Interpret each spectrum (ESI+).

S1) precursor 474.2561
84.0446 <9> [C4H6NO+]
86.0966 <100> [C5H12N+]
87.0555 <13> [C3H7N2O+]
88.0397 <4> [C3H6NO2+]
102.0551 <21> [C4H8NO2+]
118.0865 <7> [C5H12NO2+]
129.1026 <5> [C6H13N2O+]
143.1179 <5> [C7H15N2O+]
157.0609 <6> [C6H9N2O3+]
171.0768 <6> [C7H11N2O3+]
171.1129 <4> [C8H15N2O2+]
181.0610 <10> [C8H9N2O3+]
185.0559 <8> [C7H9N2O4+]
185.1655 <5> [C10H21N2O+]
198.0874 <5> [C8H12N3O3+]
199.0717 <13> [C8H11N2O4+]
200.1398 <14> [C9H18N3O2+]
215.1394 <18> [C10H19N2O3+]
216.0983 <33> [C8H14N3O4+]
216.1425 <11>
226.0826 <25> [C9H12N3O4+]
227.0662 <6> [C9H11N2O5+]
228.1350 <8> [C10H18N3O3+]
231.1705 <20> [C11H23N2O3+]
244.0931 <63> [C9H14N3O5+]
252.1333 <5>
298.1400 <7> [C13H20N3O5+]
339.1673 <4> [C15H23N4O5+]
340.1507 <5> [C15H22N3O6+]
343.1613 <5> [C14H23N4O6+]
357.1772 <32> [C15H25N4O6+]
359.1799 <5>
456.2451 <4> [C20H34N5O7+ (loss of H2O)]
Call: Tentative composition C20H36N5O8+. Retention 126 s.
Possible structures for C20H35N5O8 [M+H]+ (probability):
- 0.07 CC(C)CC(NC(=O)C(CCC(=O)O)NC(=O)C(N)CC(N)=O)C(=O)NC(C(=O)O)C(C)C (in silico)
- 0.03 CCC(C)C(NC(=O)C(CCC(=O)O)NC(=O)C(N)CC(N)=O)C(=O)NC(C(=O)O)C(C)C (in silico)
- 0.90 none of these

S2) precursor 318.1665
84.0447 <19> [C4H6NO+]
86.0966 <53> [C5H12N+]
96.0445 <14> [C5H6NO+]
102.0551 <30> [C4H8NO2+]
124.0395 <31> [C6H6NO2+]
132.1021 <46> [C6H14NO2+]
141.0660 <98> [C6H9N2O2+]
142.0501 <5> [C6H8NO3+]
159.0767 <100> [C6H11N2O3+]
170.0448 <5> [C7H8NO4+]
187.0716 <63> [C7H11N2O4+]
197.1286 <11> [C10H17N2O2+]
243.1346 <11> [C11H19N2O4+ (loss of C2H5NO2)]
Call: Tentatively Gly-Glu-Leu, CC(C)CC(NC(=O)C(CCC(=O)O)NC(=O)CN)C(=O)O or a related isomer (C13H23N3O6, [M+H]+). Likely class: Carboxylic acids and derivatives. Retention 78 s.
Possible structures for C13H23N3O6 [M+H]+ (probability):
- 0.33 Gly-Glu-Leu, CC(C)CC(NC(=O)C(CCC(=O)O)NC(=O)CN)C(=O)O
- 0.09 Gly-Glu-Ile, CCC(C)C(NC(=O)C(CCC(=O)O)NC(=O)CN)C(=O)O
- 0.58 none of these

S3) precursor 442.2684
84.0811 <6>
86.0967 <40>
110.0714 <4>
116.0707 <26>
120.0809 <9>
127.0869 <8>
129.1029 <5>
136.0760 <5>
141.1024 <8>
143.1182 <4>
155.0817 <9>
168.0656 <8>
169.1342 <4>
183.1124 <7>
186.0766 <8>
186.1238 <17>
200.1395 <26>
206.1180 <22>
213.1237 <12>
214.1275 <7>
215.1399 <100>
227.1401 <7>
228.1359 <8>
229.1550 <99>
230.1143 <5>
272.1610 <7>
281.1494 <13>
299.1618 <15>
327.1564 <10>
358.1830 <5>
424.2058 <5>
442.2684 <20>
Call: Low-mass fragments fit 168.0656 C8H10NO3+, 155.0817 C7H11N2O2+, 141.1024 C7H13N2O+, 136.0760 C8H10NO+, 129.1029 C6H13N2O+, 127.0869 C6H11N2O+, 120.0809 C8H10N+, 116.0707 C5H10NO2+, 86.0967 C5H12N+, 84.0811 C5H10N+. Often a marker: 86.0967 (leucine or isoleucine immonium); isomers are possible. Retention 128 s.

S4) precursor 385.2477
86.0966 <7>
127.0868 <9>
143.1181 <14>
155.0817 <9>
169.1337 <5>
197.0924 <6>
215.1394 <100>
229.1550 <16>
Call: Candidate ion formulas, none certain: C23H33N2O3+, score 0.09. Low-mass fragments fit 155.0817 C7H11N2O2+, 143.1181 C7H15N2O+, 127.0868 C6H11N2O+, 86.0966 C5H12N+. Retention 127 s.

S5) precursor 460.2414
84.0446 <14> [C4H6NO+]
84.0810 <14> [C5H10N+]
86.0967 <100> [C5H12N+]
87.0555 <6> [C3H7N2O+]
101.0711 <15> [C4H9N2O+]
102.0551 <17> [C4H8NO2+]
110.0714 <9> [C5H8N3+]
116.0709 <7> [C5H10NO2+]
129.0660 <7> [C5H9N2O2+]
129.1024 <15> [C6H13N2O+]
130.0863 <10> [C6H12NO2+]
132.1020 <15> [C6H14NO2+]
133.0609 <14> [C4H9N2O3+]
143.1180 <16> [C7H15N2O+]
147.1132 <14> [C6H15N2O2+]
155.0820 <9> [C7H11N2O2+]
171.1133 <13> [C8H15N2O2+]
173.0925 <21> [C7H13N2O3+]
173.1285 <21> [C8H17N2O2+]
187.1078 <6> [C8H15N2O3+]
201.0874 <31> [C8H13N2O4+]
201.1236 <19> [C9H17N2O3+]
215.1033 <10> [C9H15N2O4+]
216.0985 <9> [C8H14N3O4+]
229.1188 <7> [C10H17N2O4+]
231.1704 <6> [C11H23N2O3+]
242.1505 <12> [C11H20N3O3+]
243.1338 <7> [C11H19N2O4+]
244.0931 <14> [C9H14N3O5+]
246.1447 <14> [C10H20N3O4+]
258.1093 <15> [C10H16N3O5+]
260.1614 <8> [C11H22N3O4+]
260.1972 <11> [C12H26N3O3+]
301.1511 <6> [C12H21N4O5+]
329.1477 <9>
343.1609 <7> [C14H23N4O6+]
Call: Tentative composition C19H34N5O8+. Another ion of the same compound would help confirm this. Retention 119 s.

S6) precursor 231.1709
86.0967 <100> [C5H12N+]
132.1021 <25> [C6H14NO2+ (loss of C5H9NO)]
185.1652 <12> [C10H21N2O+ (loss of CH2O2)]
231.1711 <22> [precursor]
Call: Tentatively H-Ile-Val-OH, CCC(C)C(N)C(=O)NC(C(=O)O)C(C)C or a related isomer (C11H22N2O3, [M+H]+). Likely class: Carboxylic acids and derivatives. Retention 99 s.
Possible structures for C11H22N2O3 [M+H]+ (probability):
- 0.50 H-Ile-Val-OH, CCC(C)C(N)C(=O)NC(C(=O)O)C(C)C
- 0.06 Leucylvaline, CC(C)CC(N)C(=O)NC(C(=O)O)C(C)C
- 0.44 none of these

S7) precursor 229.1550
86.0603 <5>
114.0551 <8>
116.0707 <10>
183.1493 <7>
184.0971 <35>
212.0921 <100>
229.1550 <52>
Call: C11H21N2O3+; most likely C11H20N2O3 as [M+H]+. No structure assigned. Some main peaks are unassigned, so the spectrum may be mixed. Retention 72 s.

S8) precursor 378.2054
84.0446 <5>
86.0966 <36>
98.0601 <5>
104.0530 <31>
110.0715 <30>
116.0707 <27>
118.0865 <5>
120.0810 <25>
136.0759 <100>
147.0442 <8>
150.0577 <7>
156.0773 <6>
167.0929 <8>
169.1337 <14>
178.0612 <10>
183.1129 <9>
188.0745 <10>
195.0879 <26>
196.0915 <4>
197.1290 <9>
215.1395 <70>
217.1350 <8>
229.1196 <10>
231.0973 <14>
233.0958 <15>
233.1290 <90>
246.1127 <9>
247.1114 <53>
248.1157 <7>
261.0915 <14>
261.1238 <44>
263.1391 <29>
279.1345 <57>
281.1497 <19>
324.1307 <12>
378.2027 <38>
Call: Low-mass fragments fit 169.1337 C9H17N2O+, 167.0929 C7H11N4O+, 136.0759 C8H10NO+, 120.0810 C8H10N+, 116.0707 C5H10NO2+, 110.0715 C5H8N3+, 86.0966 C5H12N+, 84.0446 C4H6NO+. Often a marker: 136.0759 (tyrosine immonium), 120.0810 (phenylalanine immonium), 110.0715 (histidine immonium); isomers are possible. Retention 124 s.

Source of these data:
Organism: Mus musculus
Mass spectrometer: Q Exactive
Run details: material: feces
Dataset: IHCair BSH mouse fecal QE
